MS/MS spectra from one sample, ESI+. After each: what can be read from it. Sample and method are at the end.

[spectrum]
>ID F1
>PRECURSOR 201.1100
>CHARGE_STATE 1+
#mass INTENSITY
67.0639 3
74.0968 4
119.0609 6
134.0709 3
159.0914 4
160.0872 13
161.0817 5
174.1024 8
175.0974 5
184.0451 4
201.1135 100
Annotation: Formula: undetermined. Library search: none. tR 5.8 min.

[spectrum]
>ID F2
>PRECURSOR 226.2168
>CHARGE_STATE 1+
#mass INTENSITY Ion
60.0447 18 C2H6NO+
69.0702 24 C5H9+
83.0855 17 C6H11+
90.9766 100
91.0549 5 C7H7+
97.1012 24 C7H13+
157.9724 4
158.9641 5
167.1434 6 C11H19O+ (loss of C3H9N)
180.1754 5 C12H22N+ (loss of C2H6O)
184.2057 43 C12H26N+ (loss of C2H2O)
184.8878 15
186.1033 5
226.2166 72 precursor
Annotation: Best ion formula, uncertain: C14H28NO+. (p = 0.57). tR 5.8 min.

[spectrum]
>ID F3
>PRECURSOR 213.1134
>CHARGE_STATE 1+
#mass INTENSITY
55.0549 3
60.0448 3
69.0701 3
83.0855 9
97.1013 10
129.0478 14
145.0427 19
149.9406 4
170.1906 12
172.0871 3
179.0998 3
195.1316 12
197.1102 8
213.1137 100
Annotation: Best ion formula, uncertain: C12H13N4+. This ion alone may not settle the call. tR 5.8 min.

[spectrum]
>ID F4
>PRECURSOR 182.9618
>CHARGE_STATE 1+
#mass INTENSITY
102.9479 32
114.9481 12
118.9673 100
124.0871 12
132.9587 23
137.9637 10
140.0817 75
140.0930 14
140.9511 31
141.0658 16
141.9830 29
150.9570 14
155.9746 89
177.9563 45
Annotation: Likely inorganic or metal-containing ion. This scan alone may not settle the call. (p = 0.78). tR 5.8 min.

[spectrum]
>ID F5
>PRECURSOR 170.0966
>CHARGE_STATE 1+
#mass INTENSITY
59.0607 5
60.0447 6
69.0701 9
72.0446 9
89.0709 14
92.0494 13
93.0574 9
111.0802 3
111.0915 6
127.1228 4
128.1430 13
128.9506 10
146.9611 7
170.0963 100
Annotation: The ion is C12H12N+. tR 5.8 min.

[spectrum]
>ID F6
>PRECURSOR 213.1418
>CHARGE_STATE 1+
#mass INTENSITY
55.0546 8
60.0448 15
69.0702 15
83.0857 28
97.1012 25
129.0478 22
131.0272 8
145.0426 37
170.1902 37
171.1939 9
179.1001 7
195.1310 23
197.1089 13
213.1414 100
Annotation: Losses from the precursor: H2O to 195.1310. Formula: undetermined. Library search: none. tR 5.8 min.

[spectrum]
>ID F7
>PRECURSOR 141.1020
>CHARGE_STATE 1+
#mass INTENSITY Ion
58.0655 12 C3H8N+ (loss of C4H5NO)
59.0608 27 C2H7N2+ (loss of C5H6O)
60.0448 8 C2H6NO+ (loss of C5H7N)
69.0450 10 C3H5N2+ (loss of C4H8O)
74.0966 20 C4H12N+ (loss of C3HNO)
82.0653 15 C5H8N+ (loss of C2H5NO)
83.0493 18 C5H7O+ (loss of C2H6N2)
98.0712 9
99.0916 65 C5H11N2+ (loss of C2H2O)
100.0756 15 C5H10NO+ (loss of C2H3N)
113.1075 8 C6H13N2+ (loss of CO)
118.9672 24
122.0711 6
141.1021 100 precursor
Annotation: C7H13N2O+; most likely C7H12N2O as [M+H]+. No structure assigned. (p = 0.90). tR 5.8 min.

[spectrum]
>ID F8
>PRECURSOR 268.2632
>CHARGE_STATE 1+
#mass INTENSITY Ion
55.0548 15 C4H7+
57.0704 18 C4H9+
60.0449 22 C2H6NO+
69.0702 34 C5H9+
71.0857 4 C5H11+
83.0856 25 C6H11+
90.9766 42
97.1014 16 C7H13+
111.1168 10 C8H15+
132.9872 5
132.9982 6
158.9642 7
226.2528 46 C15H32N+ (loss of C2H2O)
268.2630 100 precursor
Annotation: Best ion formula, uncertain: C17H34NO+. (p = 0.88). tR 5.8 min.

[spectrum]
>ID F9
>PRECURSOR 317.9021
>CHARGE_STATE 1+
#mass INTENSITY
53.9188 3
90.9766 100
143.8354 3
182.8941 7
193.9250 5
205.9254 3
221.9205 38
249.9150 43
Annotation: Likely inorganic or metal-containing ion. (p = 0.80). tR 5.8 min.

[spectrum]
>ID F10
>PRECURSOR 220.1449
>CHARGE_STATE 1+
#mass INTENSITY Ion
124.0868 15 C6H10N3+ (loss of C6H8O)
125.0816 10
136.0868 15 C7H10N3+ (loss of C5H8O)
137.1071 7 C8H13N2+ (loss of C4H5NO)
160.0864 8 C9H10N3+ (loss of C3H8O)
161.1076 20 C10H13N2+ (loss of C2H5NO)
162.1025 21 C9H12N3+ (loss of C3H6O)
177.1134 26
178.0967 20 C9H12N3O+ (loss of C3H6)
178.1338 26 C10H16N3+ (loss of C2H2O)
179.1168 7
198.0003 16
203.1167 7
220.1438 100 precursor
Annotation: Best ion formula, uncertain: C12H18N3O+. This ion alone may not settle the call. (p = 0.69). tR 5.8 min.

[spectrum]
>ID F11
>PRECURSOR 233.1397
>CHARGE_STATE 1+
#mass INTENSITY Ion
104.0082 18
109.0761 18 C6H9N2+
124.0870 29 C6H10N3+
148.0868 17 C8H10N3+ (loss of C4H7NO)
150.1025 16 C8H12N3+ (loss of C4H5NO)
173.1068 9 C11H13N2+ (loss of CH4N2O)
174.1015 36
175.0985 9 C9H11N4+ (loss of C3H6O)
190.0961 8
190.1347 8 C11H16N3+ (loss of HNCO)
191.1286 33 C10H15N4+ (loss of C2H2O)
192.1123 18 C10H14N3O+ (loss of C2H3N)
215.1304 8
233.1396 100 precursor
Annotation: Best ion formula, uncertain: C12H17N4O+. (p = 0.70). tR 5.8 min.

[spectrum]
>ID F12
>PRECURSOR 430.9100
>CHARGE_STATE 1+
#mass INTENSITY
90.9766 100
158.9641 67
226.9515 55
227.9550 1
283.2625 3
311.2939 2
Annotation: Likely inorganic or metal-containing ion. (p = 0.80). tR 5.8 min.

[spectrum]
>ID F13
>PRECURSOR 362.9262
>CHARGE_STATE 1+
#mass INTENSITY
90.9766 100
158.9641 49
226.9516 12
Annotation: Probably not a sample metabolite as such: salt cluster ion, C5H5O10Na6+. (p = 0.94). tR 5.8 min.

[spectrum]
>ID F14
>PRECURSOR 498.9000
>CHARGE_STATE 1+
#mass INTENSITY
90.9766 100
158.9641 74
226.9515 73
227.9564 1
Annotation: Probably not a sample metabolite as such: salt cluster ion, C7H3O10F6Na6+. (p = 0.96). tR 5.8 min.

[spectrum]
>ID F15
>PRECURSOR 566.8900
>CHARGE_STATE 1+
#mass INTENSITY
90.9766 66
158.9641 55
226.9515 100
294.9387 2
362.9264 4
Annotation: Likely inorganic or metal-containing ion. (p = 0.80). tR 5.8 min.

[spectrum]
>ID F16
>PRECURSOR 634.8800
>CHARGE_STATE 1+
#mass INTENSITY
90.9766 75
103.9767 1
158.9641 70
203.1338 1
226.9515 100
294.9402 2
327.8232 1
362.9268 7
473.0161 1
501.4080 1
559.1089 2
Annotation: Likely inorganic or metal-containing ion. (p = 0.80). tR 5.8 min.

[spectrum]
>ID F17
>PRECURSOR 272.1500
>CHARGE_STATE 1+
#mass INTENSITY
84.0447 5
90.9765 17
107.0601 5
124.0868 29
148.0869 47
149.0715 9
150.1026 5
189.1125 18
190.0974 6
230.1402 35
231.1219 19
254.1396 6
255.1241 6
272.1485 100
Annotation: Losses from the precursor: NH3 to 255.1241, H2O to 254.1396, C2H2O to 230.1402. Formula: undetermined. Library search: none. tR 5.9 min.

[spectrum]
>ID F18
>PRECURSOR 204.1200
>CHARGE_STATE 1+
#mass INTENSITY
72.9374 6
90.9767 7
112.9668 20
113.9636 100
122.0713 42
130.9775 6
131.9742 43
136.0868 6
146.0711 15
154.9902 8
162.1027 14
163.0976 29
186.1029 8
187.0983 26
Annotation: Formula: undetermined. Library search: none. tR 5.9 min.

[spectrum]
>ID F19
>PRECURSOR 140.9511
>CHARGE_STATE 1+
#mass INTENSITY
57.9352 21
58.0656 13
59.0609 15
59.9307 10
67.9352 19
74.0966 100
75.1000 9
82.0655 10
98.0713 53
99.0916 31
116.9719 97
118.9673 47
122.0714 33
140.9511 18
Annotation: Likely inorganic or metal-containing ion. This scan alone may not settle the call. (p = 0.78). tR 5.9 min.

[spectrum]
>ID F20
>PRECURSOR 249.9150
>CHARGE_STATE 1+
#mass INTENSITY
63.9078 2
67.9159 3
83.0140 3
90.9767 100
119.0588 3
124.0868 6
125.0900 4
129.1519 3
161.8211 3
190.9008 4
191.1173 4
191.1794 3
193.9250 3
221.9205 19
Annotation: Likely inorganic or metal-containing ion. (p = 0.80). tR 5.9 min.

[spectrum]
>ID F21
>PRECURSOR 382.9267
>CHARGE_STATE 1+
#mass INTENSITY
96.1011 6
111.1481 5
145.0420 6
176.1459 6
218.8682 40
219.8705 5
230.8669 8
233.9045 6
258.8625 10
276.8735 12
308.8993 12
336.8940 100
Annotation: Likely inorganic or metal-containing ion. (p = 0.80). tR 5.9 min.

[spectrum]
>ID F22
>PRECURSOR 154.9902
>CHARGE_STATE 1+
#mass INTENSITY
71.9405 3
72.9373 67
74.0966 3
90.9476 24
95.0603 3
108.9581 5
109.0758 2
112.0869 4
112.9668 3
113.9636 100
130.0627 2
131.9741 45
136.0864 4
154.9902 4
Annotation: Likely inorganic or metal-containing ion. (p = 0.80). tR 5.9 min.

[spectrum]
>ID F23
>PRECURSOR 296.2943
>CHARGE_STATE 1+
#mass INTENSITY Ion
55.0547 13 C4H7+
57.0703 22 C4H9+
60.0448 26 C2H6NO+
69.0702 39 C5H9+
71.0858 16 C5H11+
83.0857 41 C6H11+
85.1012 15 C6H13+
97.1012 30 C7H13+
111.1169 14 C8H15+
218.8680 17
219.8681 8
231.8996 9
254.2840 55 C17H36N+ (loss of C2H2O)
296.2942 100 precursor
Annotation: The ion is C19H38NO+. This scan alone may not settle the call. (p = 0.97). tR 5.9 min.

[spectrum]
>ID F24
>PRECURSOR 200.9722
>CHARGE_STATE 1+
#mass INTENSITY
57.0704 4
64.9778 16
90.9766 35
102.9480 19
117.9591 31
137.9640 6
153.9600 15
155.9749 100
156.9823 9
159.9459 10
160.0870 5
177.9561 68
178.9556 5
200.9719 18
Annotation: Likely inorganic or metal-containing ion. (p = 0.80). tR 5.9 min.

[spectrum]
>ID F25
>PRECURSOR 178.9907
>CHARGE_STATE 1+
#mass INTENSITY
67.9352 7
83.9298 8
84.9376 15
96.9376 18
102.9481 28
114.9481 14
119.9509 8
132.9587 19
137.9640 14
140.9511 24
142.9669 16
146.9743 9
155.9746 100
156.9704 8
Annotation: Likely inorganic or metal-containing ion. (p = 0.80). tR 5.9 min.

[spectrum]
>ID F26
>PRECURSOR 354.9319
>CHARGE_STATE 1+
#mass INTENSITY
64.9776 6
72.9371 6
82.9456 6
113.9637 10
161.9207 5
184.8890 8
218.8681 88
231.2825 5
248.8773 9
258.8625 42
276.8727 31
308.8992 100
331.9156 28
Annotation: Likely inorganic or metal-containing ion. (p = 0.80). tR 5.9 min.

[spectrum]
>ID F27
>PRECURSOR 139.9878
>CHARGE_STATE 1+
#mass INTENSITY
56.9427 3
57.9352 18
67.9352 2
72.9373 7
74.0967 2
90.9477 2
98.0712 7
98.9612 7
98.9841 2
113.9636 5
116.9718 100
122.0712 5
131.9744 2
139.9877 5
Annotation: Probably not a sample metabolite as such: nickel adduct ion, NiC4H6N2+. (p = 0.60). tR 5.9 min.

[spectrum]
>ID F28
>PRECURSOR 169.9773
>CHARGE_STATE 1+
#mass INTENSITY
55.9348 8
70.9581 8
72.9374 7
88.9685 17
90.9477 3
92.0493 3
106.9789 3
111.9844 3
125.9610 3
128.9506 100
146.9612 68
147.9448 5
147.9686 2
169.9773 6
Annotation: Likely inorganic or metal-containing ion. (p = 0.80). tR 5.9 min.

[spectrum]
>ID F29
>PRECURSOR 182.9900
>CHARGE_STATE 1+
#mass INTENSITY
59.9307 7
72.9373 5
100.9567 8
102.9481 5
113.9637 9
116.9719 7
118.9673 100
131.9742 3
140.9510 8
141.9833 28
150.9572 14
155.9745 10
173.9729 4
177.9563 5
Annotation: Likely inorganic or metal-containing ion. (p = 0.80). tR 5.9 min.

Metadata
Mass spectrometer: Q Exactive
Sample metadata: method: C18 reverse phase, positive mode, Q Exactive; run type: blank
Project: ONR Primary - Stool
Accession: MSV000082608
